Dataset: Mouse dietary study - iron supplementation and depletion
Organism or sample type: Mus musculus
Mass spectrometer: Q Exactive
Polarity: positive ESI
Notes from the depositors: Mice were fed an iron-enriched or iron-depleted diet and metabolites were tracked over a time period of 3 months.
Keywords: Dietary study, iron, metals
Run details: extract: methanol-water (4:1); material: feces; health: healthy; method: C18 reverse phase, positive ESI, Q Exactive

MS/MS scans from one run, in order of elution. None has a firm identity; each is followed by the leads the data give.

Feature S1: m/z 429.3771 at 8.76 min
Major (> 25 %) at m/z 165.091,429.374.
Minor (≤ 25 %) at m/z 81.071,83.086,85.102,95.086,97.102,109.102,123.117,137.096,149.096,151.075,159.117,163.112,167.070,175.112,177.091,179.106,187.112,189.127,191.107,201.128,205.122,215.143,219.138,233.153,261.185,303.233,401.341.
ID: Formula candidates: C26H53O2S+ 0.19.

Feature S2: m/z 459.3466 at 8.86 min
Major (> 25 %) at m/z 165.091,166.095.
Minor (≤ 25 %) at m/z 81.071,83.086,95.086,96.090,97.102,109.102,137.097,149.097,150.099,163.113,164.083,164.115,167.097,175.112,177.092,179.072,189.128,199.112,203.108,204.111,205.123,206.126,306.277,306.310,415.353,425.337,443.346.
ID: Likely formula C29H46O4 ([M+H]+, ion C29H47O4+). Likely class: Prenol lipids.
Peak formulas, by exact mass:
  81.071 C6H9+
  95.086 C7H11+
  149.097 C10H13O+
  164.083 C10H12O2+•
  165.091 C10H13O2+
  203.108 C13H15O2+
  205.123 C13H17O2+
Structure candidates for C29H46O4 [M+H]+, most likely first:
  11% CC(=CCCC(C)CCCC(C)CCCC1(C)CCc2c(C)c(O)c(C)c(C)c2O1)C(=O)O (in silico)
  8% Cc1c(C)c2c(c(C)c1OCCCCC(=O)O)CCC(C)(C=CCC(C)CCCC(C)C)O2
  3% CCCC(Oc1c(C)c(C)c2c(c1C)CCC(C)(C=CCC(C)CCCC(C)C)O2)C(=O)O
  78% something else

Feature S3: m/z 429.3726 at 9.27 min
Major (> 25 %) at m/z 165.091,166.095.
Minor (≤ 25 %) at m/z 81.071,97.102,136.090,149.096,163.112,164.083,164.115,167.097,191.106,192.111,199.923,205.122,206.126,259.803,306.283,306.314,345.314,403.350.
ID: Composition C29H49O2+; not identified further. Likely class: Prenol lipids. A better scan would help confirm this.
Peak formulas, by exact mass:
  149.096 C10H13O+
  163.112 C11H15O+
  164.083 C10H12O2+•
  165.091 C10H13O2+
  205.122 C13H17O2+
Structure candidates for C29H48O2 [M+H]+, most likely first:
  30% C=C(C)CCCC(C)CCCC(C)CCCC1(C)CCc2c(C)c(O)c(C)c(C)c2O1
  3% C=C(C)C(CCC(C)CCCC(C)C)CCC1(C)CCc2c(C)c(O)c(C)c(C)c2O1
  67% something else

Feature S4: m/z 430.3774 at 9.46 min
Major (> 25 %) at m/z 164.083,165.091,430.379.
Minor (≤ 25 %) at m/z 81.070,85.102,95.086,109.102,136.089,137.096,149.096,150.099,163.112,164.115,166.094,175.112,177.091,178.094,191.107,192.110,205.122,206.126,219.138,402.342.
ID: Ion formula probably C29H49O2+. The selected precursor is its M+1 isotope peak.

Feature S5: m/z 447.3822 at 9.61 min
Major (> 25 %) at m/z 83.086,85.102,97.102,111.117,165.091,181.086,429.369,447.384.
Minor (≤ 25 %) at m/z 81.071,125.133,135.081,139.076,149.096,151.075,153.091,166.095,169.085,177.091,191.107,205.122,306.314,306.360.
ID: Likely formula C29H50O3 ([M+H]+, ion C29H51O3+). Likely class: Prenol lipids.
Peak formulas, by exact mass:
  81.071 C6H9+
  83.086 C6H11+
  85.102 C6H13+
  97.102 C7H13+
  111.117 C8H15+
  125.133 C9H17+
  135.081 C9H11O+
  139.076 C8H11O2+
  149.096 C10H13O+
  151.075 C9H11O2+
  153.091 C9H13O2+
  165.091 C10H13O2+
  177.091 C11H13O2+
  181.086 C10H13O3+
  191.107 C12H15O2+
  205.122 C13H17O2+
  447.384 C29H51O3+ (precursor)
Structure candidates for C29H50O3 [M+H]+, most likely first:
  28% Tocopherylquinone, CC1=C(C)C(=O)C(CCC(C)(O)CCCC(C)CCCC(C)CCCC(C)C)=C(C)C1=O
  13% Cc1c(O)c(C)c2c(c1CO)OC(C)(CCCC(C)CCCC(C)CCCC(C)C)CC2
  8% CC1=C(C)C2(O)OC(C)(CCCC(C)CCCC(C)CCCC(C)C)CCC2=C(C)C1=O
  7% Cc1c(C)c2c(c(C)c1OO)CCC(C)(CCCC(C)CCCC(C)CCCC(C)C)O2
  7% CC1=C(C)C2=C(CCC(C)(CCCC(C)CCCC(C)CCCC(C)C)O2)C(C)(O)C1=O
  37% something else

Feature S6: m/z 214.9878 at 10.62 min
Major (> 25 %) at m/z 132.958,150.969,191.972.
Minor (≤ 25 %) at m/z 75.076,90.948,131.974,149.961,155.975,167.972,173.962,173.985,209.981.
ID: Reads as inorganic or metal-containing ion.

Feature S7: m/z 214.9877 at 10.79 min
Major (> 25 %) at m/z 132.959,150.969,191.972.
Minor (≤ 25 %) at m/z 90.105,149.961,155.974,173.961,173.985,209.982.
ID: Reads as inorganic or metal-containing ion.

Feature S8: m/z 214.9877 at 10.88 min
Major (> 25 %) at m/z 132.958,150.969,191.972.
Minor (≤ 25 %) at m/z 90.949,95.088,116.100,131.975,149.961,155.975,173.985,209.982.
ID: Reads as inorganic or metal-containing ion.

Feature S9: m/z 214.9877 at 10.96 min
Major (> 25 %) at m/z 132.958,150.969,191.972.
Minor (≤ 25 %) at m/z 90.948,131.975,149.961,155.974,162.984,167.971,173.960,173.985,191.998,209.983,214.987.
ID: Reads as inorganic or metal-containing ion.

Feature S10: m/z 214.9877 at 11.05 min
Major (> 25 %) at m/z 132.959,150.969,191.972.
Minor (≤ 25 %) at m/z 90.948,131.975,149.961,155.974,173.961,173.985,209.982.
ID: Reads as inorganic or metal-containing ion.

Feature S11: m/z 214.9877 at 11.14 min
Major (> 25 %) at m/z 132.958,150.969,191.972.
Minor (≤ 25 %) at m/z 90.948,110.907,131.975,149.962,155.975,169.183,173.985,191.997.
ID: Reads as inorganic or metal-containing ion.

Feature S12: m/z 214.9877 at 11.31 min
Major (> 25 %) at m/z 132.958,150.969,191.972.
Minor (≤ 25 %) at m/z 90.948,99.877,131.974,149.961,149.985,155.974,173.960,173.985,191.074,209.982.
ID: Reads as inorganic or metal-containing ion.

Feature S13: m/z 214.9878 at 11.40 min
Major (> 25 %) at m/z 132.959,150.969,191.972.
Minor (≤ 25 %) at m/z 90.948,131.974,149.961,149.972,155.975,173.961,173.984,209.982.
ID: Reads as inorganic or metal-containing ion.

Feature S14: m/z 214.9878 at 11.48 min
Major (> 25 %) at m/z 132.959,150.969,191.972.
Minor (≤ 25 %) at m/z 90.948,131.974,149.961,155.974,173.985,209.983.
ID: Reads as inorganic or metal-containing ion.

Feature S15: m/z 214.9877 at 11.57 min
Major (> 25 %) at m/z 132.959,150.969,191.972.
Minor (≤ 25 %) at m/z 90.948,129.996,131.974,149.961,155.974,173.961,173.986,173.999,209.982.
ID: Reads as inorganic or metal-containing ion.

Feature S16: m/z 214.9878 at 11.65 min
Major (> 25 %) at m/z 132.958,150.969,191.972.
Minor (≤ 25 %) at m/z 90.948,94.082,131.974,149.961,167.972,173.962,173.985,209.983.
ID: Reads as inorganic or metal-containing ion.
